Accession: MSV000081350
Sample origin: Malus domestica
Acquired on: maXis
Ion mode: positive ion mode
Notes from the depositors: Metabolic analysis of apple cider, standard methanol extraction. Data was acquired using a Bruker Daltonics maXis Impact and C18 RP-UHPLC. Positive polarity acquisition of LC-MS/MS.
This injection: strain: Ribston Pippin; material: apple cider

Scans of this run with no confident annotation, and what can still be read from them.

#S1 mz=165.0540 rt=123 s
[84.9592,5%] | [89.0393,42%] C7H5+ | [91.0538,100%] C7H7+ | [92.0590,5%] | [95.0503,10%] | [103.0529,5%] | [105.0447,5%] | [116.9641,7%] | [117.0330,15%] C8H5O+ | [119.0268,6%] | [119.0486,93%] C8H7O+ | [120.0548,14%] | [135.0426,15%] | [147.0445,62%] C9H7O2+ | [148.0490,6%]
What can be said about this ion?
Tentative composition C9H9O3+. This ion alone may not settle the call. Confidence 0.86.

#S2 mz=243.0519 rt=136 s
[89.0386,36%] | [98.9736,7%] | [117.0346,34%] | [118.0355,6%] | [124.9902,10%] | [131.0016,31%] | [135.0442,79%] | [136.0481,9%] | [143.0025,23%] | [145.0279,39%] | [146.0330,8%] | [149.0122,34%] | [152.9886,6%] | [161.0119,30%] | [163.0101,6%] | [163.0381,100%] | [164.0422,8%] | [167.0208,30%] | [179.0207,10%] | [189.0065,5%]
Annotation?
Probably not a sample metabolite as such: calcium adduct ion, CaC7H13N3O4+. Confidence 0.68.

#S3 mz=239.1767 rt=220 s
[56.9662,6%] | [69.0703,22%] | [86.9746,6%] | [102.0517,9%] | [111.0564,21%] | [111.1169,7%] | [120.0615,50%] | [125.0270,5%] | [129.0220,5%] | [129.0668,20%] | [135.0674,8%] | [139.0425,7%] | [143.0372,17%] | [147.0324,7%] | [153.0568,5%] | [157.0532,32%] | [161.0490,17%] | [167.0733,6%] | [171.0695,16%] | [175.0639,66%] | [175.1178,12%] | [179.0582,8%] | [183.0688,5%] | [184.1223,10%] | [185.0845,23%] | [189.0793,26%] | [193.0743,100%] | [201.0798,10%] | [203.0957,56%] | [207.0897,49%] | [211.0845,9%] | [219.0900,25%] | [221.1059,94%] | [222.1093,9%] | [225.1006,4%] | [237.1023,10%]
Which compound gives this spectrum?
Low-mass fragments fit 111.1169 C8H15+, 69.0703 C5H9+.

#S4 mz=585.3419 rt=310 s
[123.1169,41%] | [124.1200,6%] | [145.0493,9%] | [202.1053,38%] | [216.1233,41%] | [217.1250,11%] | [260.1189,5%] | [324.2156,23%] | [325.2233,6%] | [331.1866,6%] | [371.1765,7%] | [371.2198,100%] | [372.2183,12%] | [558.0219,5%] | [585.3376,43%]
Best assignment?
Low-mass fragments fit 145.0493 C6H9O4+, 123.1169 C9H15+.

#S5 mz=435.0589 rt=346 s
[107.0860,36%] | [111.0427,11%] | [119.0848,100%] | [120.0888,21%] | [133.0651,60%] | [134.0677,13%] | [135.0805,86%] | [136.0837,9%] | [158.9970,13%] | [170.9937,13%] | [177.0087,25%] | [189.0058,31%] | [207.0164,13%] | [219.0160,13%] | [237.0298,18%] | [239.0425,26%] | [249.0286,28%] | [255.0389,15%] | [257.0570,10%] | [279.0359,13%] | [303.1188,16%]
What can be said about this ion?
Low-mass fragments fit 135.0805 C9H11O+, 119.0848 C9H11+.
